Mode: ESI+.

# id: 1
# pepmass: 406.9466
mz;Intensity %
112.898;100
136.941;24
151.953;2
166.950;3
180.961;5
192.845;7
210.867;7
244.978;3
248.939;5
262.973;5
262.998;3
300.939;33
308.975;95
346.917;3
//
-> Reads as inorganic or metal-containing ion. A better scan would help confirm this. Retention 243 s.

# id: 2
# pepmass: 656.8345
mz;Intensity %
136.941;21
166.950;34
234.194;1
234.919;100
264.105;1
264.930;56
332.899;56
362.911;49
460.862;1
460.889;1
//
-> Reads as inorganic or metal-containing ion. Retention 243 s.

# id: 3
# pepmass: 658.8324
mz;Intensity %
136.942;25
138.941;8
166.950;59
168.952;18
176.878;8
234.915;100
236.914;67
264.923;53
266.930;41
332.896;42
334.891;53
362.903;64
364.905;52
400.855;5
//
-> Reads as inorganic or metal-containing ion. Retention 243 s.

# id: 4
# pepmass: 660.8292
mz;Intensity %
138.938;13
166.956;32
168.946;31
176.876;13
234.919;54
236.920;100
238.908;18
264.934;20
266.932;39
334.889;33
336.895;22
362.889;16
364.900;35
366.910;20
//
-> Reads as inorganic or metal-containing ion. Retention 243 s.

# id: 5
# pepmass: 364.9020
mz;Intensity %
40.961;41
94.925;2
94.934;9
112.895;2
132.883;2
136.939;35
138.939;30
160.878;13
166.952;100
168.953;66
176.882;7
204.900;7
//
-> Reads as inorganic or metal-containing ion. Retention 244 s.

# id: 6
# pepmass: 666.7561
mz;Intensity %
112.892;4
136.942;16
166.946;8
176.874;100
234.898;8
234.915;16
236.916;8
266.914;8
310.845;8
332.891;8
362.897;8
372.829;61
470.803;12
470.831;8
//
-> Reads as inorganic or metal-containing ion. Retention 245 s.

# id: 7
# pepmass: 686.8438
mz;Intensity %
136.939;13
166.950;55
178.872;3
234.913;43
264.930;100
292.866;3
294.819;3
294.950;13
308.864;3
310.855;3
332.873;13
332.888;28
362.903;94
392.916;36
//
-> Reads as inorganic or metal-containing ion. Retention 245 s.

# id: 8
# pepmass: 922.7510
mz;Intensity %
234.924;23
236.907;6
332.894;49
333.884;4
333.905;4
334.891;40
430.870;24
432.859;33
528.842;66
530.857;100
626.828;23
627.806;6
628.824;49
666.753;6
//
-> Probably not a sample metabolite as such: salt cluster ion, C11H13O26PNa11K2+. Retention 245 s.

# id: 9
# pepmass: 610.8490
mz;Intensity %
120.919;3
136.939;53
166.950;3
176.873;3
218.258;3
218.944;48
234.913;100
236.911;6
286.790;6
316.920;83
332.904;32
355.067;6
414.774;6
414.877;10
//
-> Reads as inorganic or metal-containing ion. Retention 245 s.

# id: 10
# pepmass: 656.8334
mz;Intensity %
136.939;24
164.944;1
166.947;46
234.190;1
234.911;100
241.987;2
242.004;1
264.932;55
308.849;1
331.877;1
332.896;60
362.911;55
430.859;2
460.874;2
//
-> Reads as inorganic or metal-containing ion. Retention 247 s.

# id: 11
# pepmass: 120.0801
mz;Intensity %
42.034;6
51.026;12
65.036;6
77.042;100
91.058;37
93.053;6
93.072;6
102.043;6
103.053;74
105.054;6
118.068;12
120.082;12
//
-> The ion is C8H10N+. A better scan would help confirm this. Some main peaks are unassigned, so the spectrum may be mixed. Retention 247 s.

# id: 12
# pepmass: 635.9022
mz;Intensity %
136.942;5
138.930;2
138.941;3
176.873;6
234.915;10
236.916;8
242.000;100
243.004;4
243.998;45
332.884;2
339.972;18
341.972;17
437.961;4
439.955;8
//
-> Reads as inorganic or metal-containing ion. Retention 248 s.

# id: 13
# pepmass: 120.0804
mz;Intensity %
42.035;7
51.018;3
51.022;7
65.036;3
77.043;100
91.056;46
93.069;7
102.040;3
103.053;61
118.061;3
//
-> The ion is C8H10N+. A better scan would help confirm this. Some main peaks are unassigned, so the spectrum may be mixed. Retention 251 s.

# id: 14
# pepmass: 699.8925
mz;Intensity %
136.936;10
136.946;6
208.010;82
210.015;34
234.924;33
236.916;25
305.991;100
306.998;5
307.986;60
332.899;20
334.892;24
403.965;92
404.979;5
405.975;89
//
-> Reads as inorganic or metal-containing ion. Retention 252 s.

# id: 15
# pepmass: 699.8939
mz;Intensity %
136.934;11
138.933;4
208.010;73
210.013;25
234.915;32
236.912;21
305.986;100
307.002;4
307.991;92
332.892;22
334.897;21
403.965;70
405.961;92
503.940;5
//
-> Reads as inorganic or metal-containing ion. Retention 252 s.

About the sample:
Organism or sample type: Homo sapiens
Mass spectrometer: ABI Sciex 6600 TripleTOF
Run details: material: Cultured cells; strain: PLC/PRF/5 (PLC) hepatocellular carcinoma cell line; genotype: circLARP2 knockout; chromatography: HILIC; ACQUITY UPLC BEH Amide (100 x 2.1mm,1.7um)
Data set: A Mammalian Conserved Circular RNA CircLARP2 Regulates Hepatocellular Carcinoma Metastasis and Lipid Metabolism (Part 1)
